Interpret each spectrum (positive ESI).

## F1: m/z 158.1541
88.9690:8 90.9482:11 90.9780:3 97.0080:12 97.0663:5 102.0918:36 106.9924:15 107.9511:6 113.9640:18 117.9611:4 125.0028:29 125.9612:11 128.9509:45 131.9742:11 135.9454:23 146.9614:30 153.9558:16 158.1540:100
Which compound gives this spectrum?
Best ion formula, uncertain: C9H20NO+. Some main peaks are unassigned, so the spectrum may be mixed. It comes off at 3.4 min.

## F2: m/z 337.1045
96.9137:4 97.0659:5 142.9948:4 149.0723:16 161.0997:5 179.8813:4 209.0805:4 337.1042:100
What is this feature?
Composition C18H18NaO5+; not identified further. This ion alone may not settle the call. It comes off at 3.1 min.

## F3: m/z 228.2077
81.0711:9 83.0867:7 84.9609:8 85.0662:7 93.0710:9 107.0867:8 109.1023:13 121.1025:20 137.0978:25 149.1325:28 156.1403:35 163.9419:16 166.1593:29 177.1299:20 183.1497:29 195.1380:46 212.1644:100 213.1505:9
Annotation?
Best ion formula, uncertain: C12H26N3O+. This spectrum alone may not be enough to confirm it. It comes off at 3.4 min.

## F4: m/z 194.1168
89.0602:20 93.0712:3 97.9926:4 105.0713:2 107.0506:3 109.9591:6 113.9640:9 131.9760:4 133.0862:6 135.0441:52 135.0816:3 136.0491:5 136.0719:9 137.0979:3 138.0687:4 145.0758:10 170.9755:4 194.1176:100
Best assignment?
Best ion formula, uncertain: C11H16NO2+. It comes off at 3.0 min.
Annotated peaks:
m/z 135.0441 C8H7O2+ (loss of C3H9N)
m/z 135.0816 C9H11O+ (loss of C2H5NO)
m/z 194.1176 precursor

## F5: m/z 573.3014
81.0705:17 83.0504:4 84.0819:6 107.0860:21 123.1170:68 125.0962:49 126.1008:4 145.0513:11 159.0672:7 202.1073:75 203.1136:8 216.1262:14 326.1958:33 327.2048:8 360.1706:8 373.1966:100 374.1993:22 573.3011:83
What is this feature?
Small ions: 145.0513 C7H5N4+, 123.1170 C9H15+, 107.0860 C8H11+, 81.0705 C6H9+. Formula: undetermined. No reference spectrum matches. It comes off at 3.2 min.

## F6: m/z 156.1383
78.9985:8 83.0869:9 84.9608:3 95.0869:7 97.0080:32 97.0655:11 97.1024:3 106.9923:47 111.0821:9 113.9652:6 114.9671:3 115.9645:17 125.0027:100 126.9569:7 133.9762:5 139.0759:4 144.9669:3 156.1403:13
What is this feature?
Composition C9H18NO+; not identified further. A better scan would help confirm this. Some main peaks are unassigned, so the spectrum may be mixed. It comes off at 3.1 min.

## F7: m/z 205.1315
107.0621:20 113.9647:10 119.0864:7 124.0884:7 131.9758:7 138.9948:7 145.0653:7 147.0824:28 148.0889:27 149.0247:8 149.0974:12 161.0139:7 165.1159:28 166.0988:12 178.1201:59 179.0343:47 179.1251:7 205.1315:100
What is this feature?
Best ion formula, uncertain: C10H18N2NaO+. A better scan would help confirm this. It comes off at 3.1 min.

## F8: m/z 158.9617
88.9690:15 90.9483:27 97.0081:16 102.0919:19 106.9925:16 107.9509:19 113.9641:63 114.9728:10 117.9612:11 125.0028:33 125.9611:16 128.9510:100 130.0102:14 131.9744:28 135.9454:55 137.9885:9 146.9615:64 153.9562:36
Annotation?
Reads as inorganic or metal-containing ion. It comes off at 3.3 min.

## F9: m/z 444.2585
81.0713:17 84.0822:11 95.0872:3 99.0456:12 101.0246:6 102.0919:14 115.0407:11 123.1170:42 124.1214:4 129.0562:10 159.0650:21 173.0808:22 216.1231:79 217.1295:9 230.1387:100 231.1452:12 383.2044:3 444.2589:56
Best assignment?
Best ion formula, uncertain: C22H38NO8+. It comes off at 2.9 min.
Annotated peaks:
m/z 102.0919 C5H12NO+
m/z 123.1170 C9H15+
m/z 159.0650 C7H11O4+
m/z 173.0808 C8H13O4+
m/z 216.1231 C10H18NO4+
m/z 230.1387 C11H20NO4+
m/z 444.2589 precursor
Possible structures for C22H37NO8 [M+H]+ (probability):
12% CCOC(=O)CCC(=O)OCCN1C(C)(C)CC(OC(=O)CCC(=O)OC)CC1(C)C (in silico)
88% none of these

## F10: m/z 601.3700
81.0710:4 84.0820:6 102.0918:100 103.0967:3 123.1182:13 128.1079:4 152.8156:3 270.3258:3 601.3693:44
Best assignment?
Small ions: 102.0918 C5H12NO+. Ranked ion formulas (unconfirmed): C30H53N2O10+ 0.15. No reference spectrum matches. It comes off at 3.5 min.

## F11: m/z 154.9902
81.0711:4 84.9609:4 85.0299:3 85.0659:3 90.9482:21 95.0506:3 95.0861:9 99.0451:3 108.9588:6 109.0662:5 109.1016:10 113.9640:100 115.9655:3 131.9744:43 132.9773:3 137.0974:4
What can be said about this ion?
Reads as iron adduct ion (FeC4H7N2O+). It comes off at 3.4 min.

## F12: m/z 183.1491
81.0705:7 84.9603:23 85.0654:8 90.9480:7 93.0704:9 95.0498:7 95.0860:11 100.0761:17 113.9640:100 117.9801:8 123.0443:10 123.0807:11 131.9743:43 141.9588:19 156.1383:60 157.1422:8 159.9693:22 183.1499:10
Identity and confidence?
Best ion formula, uncertain: C10H19N2O+. A better scan would help confirm this. Some main peaks are unassigned, so the spectrum may be mixed. It comes off at 3.2 min.

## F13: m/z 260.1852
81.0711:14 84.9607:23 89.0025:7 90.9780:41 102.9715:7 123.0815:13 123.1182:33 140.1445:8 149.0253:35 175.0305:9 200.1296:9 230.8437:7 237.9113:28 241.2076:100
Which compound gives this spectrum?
Best ion formula, uncertain: C13H26NO4+. A better scan would help confirm this. Some main peaks are unassigned, so the spectrum may be mixed. It comes off at 3.3 min.

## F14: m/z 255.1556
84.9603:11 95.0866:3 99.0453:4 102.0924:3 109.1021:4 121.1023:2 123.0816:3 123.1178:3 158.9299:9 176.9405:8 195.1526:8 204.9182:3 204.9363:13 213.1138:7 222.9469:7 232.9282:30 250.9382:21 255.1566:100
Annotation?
Reads as inorganic or metal-containing ion. It comes off at 3.2 min.

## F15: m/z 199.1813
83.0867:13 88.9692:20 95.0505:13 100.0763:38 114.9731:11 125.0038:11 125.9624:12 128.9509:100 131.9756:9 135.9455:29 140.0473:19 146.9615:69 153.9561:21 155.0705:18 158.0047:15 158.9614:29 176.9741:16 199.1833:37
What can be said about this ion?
Best ion formula, uncertain: C11H23N2O+. This spectrum alone may not be enough to confirm it. Some main peaks are unassigned, so the spectrum may be mixed. It comes off at 3.4 min.

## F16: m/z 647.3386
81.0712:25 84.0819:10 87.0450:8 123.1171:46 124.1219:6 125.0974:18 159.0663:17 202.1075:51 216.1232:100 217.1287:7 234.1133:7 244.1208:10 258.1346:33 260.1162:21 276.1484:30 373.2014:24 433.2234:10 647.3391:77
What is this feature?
Small ions: 123.1171 C9H15+, 87.0450 C4H7O2+. Formula: undetermined. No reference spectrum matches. It comes off at 3.3 min.

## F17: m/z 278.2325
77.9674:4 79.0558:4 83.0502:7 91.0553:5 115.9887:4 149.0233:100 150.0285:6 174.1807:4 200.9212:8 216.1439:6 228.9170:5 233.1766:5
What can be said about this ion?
Best ion formula, uncertain: C14H32NO4+. This ion alone may not settle the call. It comes off at 3.2 min.

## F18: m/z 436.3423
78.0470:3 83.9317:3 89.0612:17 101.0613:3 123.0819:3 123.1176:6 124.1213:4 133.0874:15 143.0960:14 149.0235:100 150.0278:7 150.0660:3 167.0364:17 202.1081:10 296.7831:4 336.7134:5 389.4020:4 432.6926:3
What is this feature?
Likely formula C26H42O4 ([M+NH4]+, ion C26H46NO4+). Class: Benzene and substituted derivatives. A better scan would help confirm this. It comes off at 3.1 min.
Annotated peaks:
m/z 123.1176 C9H15+
m/z 149.0235 C8H5O3+
m/z 202.1081 C9H16NO4+
Possible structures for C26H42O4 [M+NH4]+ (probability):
5% Dinonyl phthalate, CCCCCCCCCOC(=O)c1ccccc1C(=O)OCCCCCCCCC
3% bis[(2R)-nonan-2-yl] benzene-1,4-dicarboxylate, CCCCCCCC(C)OC(=O)c1ccc(C(=O)OC(C)CCCCCCC)cc1
3% dinonan-2-yl benzene-1,3-dicarboxylate, CCCCCCCC(C)OC(=O)c1cccc(C(=O)OC(C)CCCCCCC)c1
3% Di(2,6-dimethyl-4-heptyl) phthalate, CC(C)CC(CC(C)C)OC(=O)c1ccccc1C(=O)OC(CC(C)C)CC(C)C
86% none of these

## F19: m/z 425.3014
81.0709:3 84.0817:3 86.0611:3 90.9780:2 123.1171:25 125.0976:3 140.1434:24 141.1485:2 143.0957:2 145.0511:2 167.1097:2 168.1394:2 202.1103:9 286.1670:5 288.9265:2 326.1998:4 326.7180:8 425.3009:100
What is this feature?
Best ion formula, uncertain: C23H41N2O5+. It comes off at 3.0 min.
Annotated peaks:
m/z 81.0709 C6H9+
m/z 84.0817 C5H10N+
m/z 86.0611 C4H8NO+
m/z 123.1171 C9H15+
m/z 140.1434 C9H18N+
m/z 168.1394 C10H18NO+
m/z 202.1103 C12H14N2O+•
m/z 286.1670 C14H24NO5+ (loss of C9H17N)
m/z 425.3009 precursor
Possible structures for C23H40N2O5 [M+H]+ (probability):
14% CC1(C)CC(OC(=O)C(CC=O)C(=O)OC2CC(C)(C)NC(C)(C)C2)CC(C)(C)N1
14% CC(=O)C(C(=O)OC1CC(C)(C)NC(C)(C)C1)C(=O)OC1CC(C)(C)NC(C)(C)C1
72% none of these

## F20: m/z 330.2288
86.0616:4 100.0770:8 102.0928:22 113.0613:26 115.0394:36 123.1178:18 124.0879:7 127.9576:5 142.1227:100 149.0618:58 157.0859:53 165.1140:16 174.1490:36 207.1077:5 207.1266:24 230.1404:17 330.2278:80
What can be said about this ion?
Best ion formula, uncertain: C17H32NO5+. A better scan would help confirm this. It comes off at 3.1 min.
Annotated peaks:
m/z 115.0394 C5H7O3+
m/z 123.1178 C9H15+
m/z 142.1227 C8H16NO+ (loss of C9H16O4)
m/z 157.0859 C8H13O3+ (loss of C9H19NO2)
m/z 174.1490 C9H20NO2+ (loss of C8H12O3)
m/z 330.2278 precursor

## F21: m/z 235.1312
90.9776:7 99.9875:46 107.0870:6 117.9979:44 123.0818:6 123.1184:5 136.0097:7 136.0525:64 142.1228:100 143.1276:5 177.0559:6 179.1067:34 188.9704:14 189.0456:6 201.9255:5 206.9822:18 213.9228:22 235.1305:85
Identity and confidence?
Best ion formula, uncertain: C12H20NaO3+. This ion alone may not settle the call. Some main peaks are unassigned, so the spectrum may be mixed. It comes off at 3.4 min.

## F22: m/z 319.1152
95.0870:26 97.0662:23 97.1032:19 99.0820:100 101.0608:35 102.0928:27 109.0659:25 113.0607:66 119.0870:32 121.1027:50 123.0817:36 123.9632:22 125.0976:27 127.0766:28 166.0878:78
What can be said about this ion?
Small ions: 113.0607 C6H9O2+, 101.0608 C5H9O2+. Formula: undetermined. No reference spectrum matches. It comes off at 3.1 min.

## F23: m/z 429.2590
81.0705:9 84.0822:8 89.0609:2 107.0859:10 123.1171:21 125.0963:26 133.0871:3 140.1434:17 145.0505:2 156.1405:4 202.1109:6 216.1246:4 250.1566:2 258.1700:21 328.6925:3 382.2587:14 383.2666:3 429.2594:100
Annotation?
Small ions: 140.1434 C9H18N+, 125.0963 C8H13O+, 123.1171 C9H15+, 107.0859 C8H11+, 81.0705 C6H9+. Ranked ion formulas (unconfirmed): C21H37N2O7+ 0.20. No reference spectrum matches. It comes off at 3.1 min.

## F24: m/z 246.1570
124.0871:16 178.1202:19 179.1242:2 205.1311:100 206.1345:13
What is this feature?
Best ion formula, uncertain: C12H21N3NaO+. This ion alone may not settle the call. It comes off at 3.0 min.
Annotated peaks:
m/z 124.0871 C6H10N3+ (loss of C6H11NaO)
m/z 178.1202 C9H17NNaO+ (loss of C3H4N2)
m/z 205.1311 C10H18N2NaO+ (loss of C2H3N)

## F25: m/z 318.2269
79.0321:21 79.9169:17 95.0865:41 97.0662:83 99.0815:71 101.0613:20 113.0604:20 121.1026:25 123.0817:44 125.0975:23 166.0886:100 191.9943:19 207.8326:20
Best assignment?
Composition C16H32NO5+; not identified further. A better scan would help confirm this. It comes off at 3.0 min.

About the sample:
Listed for the study as a whole: Homo sapiens, environmental samples
Instrument: Orbitrap (Q-Exactive)
Preparation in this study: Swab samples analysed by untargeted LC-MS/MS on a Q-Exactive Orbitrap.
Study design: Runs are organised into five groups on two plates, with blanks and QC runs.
Material: swab
Repository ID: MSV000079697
